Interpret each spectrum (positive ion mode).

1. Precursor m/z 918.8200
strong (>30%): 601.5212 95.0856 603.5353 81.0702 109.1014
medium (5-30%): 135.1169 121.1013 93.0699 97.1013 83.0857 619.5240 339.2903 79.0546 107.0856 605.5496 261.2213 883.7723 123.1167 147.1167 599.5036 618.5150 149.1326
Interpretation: Small ions: 149.1326 C11H17+, 147.1167 C11H15+, 135.1169 C10H15+, 123.1167 C9H15+, 121.1013 C9H13+, 109.1014 C8H13+, 107.0856 C8H11+, 97.1013 C7H13+, 95.0856 C7H11+, 93.0699 C7H9+, 83.0857 C6H11+, 81.0702 C6H9+, 79.0546 C6H7+. RT = 21.5 min

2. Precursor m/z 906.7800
strong (>30%): 607.4932 [C37H67O6+] 577.5206 [C37H69O4+] 81.0702 [C6H9+] 603.5342 [C39H71O4+] 95.0857 [C7H11+] 109.1011 [C8H13+]
medium (5-30%): 83.0858 [C6H11+] 97.1013 [C7H13+] 121.1014 [C9H13+] 633.5084 [C39H69O6+] 115.0754 [C6H11O2+] 503.4102 [C32H55O4+] 135.1168 [C10H15+] 123.1168 [C9H15+] 105.0700 [C8H9+] 265.2531 [C18H33O+] 93.0703 [C7H9+] 79.0543 [C6H7+] 491.4113 [C31H55O4+] 477.3919 [C30H53O4+] 107.0858 [C8H11+] 161.1326 [C12H17+]
Interpretation: Best ion formula, uncertain: C55H104NO8+. RT = 21.3 min

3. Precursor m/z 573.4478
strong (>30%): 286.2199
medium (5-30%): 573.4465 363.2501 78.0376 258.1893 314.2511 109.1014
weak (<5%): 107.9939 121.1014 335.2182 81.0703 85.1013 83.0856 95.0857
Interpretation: Small ions: 109.1014 C8H13+. Candidate ion formulas, none certain: C32H65N2O2S2+ (score 0.10, explains 93%). RT = 21.8 min

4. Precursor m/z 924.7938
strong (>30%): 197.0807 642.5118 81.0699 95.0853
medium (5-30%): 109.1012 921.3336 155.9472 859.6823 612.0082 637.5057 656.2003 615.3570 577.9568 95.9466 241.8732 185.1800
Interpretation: Best ion formula, uncertain: C57H107NNaO6+. This ion alone may not settle the call. RT = 21.7 min

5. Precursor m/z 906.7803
strong (>30%): 603.5353 [C39H71O4+] 577.5208 [C37H69O4+] 607.4935 [C37H67O6+] 95.0857 [C7H11+] 81.0702 [C6H9+] 109.1014 [C8H13+] 633.5069 [C39H69O6+] 121.1016 [C9H13+] 83.0858 [C6H11+] 503.4089 [C32H55O4+]
medium (5-30%): 575.5015 [C37H67O4+] 93.0701 [C7H9+] 407.3147 [C25H43O4+] 97.1012 [C7H13+] 135.1169 [C10H15+] 521.4560 [C33H61O4+] 85.1016 [C6H13+] 339.2914 [C21H39O3+] 265.2520 [C18H33O+] 79.0545 [C6H7+] 107.0856 [C8H11+] 123.1170 [C9H15+]
Interpretation: Best ion formula, uncertain: C55H104NO8+. RT = 22.3 min

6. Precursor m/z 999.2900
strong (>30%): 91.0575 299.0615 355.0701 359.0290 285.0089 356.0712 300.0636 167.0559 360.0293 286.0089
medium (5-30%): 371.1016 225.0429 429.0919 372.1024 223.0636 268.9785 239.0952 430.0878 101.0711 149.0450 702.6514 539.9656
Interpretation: Reads as siloxane background ion. (p = 0.95). RT = 22.6 min

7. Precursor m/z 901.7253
strong (>30%): 901.7265 [precursor]
medium (5-30%): 621.4860 81.0702 [C6H9+] 95.0857 [C7H11+] 599.5016 109.1010 [C8H13+] 93.0699 [C7H9+] 123.1169 [C9H15+] 121.1012 [C9H13+]
weak (<5%): 107.0856 [C8H11+] 79.0547 [C6H7+] 133.1012 [C10H13+] 105.0700 [C8H9+] 119.0856 [C9H11+] 83.0859 [C6H11+] 91.0544 [C7H7+] 135.1170 [C10H15+] 97.1013 [C7H13+] 147.1172 [C11H15+] 163.1482 [C12H19+] 161.1324 [C12H17+] 303.2302 [C18H32NaO2+]
Interpretation: Best ion formula, uncertain: C57H98NaO6+. RT = 21.8 min

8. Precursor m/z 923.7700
strong (>30%): 923.7667 [precursor]
medium (5-30%): 95.0857 [C7H11+] 641.5107 81.0701 [C6H9+] 321.2421
weak (<5%): 109.1008 [C8H13+] 894.4173 683.0676 761.4055 399.9714 269.1190 [C17H17O3+] 135.1172 [C10H15+] 83.0858 [C6H11+]
Interpretation: Best ion formula, uncertain: C57H104NaO7+. RT = 21.4 min

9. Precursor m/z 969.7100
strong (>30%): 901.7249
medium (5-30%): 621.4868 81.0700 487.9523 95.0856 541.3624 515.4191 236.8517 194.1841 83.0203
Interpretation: Small ions: 95.0856 C7H11+, 81.0700 C6H9+. RT = 22.2 min

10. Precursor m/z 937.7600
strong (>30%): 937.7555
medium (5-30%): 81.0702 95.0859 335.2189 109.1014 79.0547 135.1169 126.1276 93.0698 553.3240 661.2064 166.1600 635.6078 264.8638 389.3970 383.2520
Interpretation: Small ions: 166.1600 C11H20N+, 135.1169 C10H15+, 126.1276 C8H16N+, 109.1014 C8H13+, 95.0859 C7H11+, 93.0698 C7H9+, 81.0702 C6H9+, 79.0547 C6H7+. RT = 22.1 min

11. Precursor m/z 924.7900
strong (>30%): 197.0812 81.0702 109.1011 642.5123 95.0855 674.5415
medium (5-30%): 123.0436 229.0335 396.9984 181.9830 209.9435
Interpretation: Small ions: 109.1011 C8H13+, 95.0855 C7H11+, 81.0702 C6H9+. RT = 21.3 min

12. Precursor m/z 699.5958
strong (>30%): 105.0005 [C3H5O2S+]
medium (5-30%): 85.1013 [C6H13+] 97.1013 [C7H13+] 429.3048 [C24H45O4S+] 123.0109 [C3H7O3S+]
weak (<5%): 83.0859 [C6H11+] 89.0055 [C3H5OS+] 111.1170 77.0058 125.1328 290.6904 212.0487 600.7397 97.9908
Interpretation: Best ion formula, uncertain: C42H83O5S+. (p = 0.58). RT = 22.9 min.
Candidates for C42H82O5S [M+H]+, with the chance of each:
  octadecyl 3-(3-octadecoxy-3-oxopropyl)sulfinylpropanoate, CCCCCCCCCCCCCCCCCCOC(=O)CCS(=O)CCC(=O)OCCCCCCCCCCCCCCCCCC 0.23
  CC(C)CCCCCCCCCCCCCCCOC(=O)CC[S+]([O-])CCC(=O)OCCCCCCCCCCCCCCCC(C)C (in silico) 0.03
  none of these 0.74

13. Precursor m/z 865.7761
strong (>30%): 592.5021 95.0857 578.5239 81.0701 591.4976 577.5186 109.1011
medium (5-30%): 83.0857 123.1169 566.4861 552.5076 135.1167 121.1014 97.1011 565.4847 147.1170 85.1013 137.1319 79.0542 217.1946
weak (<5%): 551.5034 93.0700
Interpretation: Small ions: 147.1170 C11H15+, 137.1319 C10H17+, 135.1167 C10H15+, 123.1169 C9H15+, 121.1014 C9H13+, 109.1011 C8H13+, 97.1011 C7H13+, 95.0857 C7H11+, 85.1013 C6H13+, 83.0857 C6H11+, 81.0701 C6H9+, 79.0542 C6H7+. RT = 22.9 min

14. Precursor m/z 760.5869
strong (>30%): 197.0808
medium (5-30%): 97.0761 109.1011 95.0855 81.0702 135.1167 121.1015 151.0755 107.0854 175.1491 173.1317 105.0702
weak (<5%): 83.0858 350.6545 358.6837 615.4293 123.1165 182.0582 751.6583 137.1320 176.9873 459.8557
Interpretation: Small ions: 135.1167 C10H15+, 121.1015 C9H13+, 109.1011 C8H13+, 107.0854 C8H11+, 105.0702 C8H9+, 97.0761 C5H9N2+, 95.0855 C7H11+, 81.0702 C6H9+. RT = 22.0 min

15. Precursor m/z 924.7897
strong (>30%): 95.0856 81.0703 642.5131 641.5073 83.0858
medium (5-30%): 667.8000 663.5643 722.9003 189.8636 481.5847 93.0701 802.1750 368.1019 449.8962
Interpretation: Small ions: 95.0856 C7H11+, 93.0701 C7H9+, 83.0858 C6H11+, 81.0703 C6H9+. RT = 22.2 min

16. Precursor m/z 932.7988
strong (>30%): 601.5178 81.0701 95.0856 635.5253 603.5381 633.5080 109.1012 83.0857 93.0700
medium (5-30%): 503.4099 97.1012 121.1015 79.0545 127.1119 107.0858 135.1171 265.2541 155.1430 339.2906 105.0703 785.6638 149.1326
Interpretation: Small ions: 149.1326 C11H17+, 135.1171 C10H15+, 121.1015 C9H13+, 109.1012 C8H13+, 107.0858 C8H11+, 105.0703 C8H9+, 97.1012 C7H13+, 95.0856 C7H11+, 93.0700 C7H9+, 83.0857 C6H11+, 81.0701 C6H9+, 79.0545 C6H7+. RT = 22.8 min

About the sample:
Organism or sample type: Serratia plymuthica
Mass spectrometer: Q-Exactive
Preparation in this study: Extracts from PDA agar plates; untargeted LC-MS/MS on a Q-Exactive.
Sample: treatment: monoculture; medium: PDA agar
Project: Fusarium - Serratia Interaction
Keywords: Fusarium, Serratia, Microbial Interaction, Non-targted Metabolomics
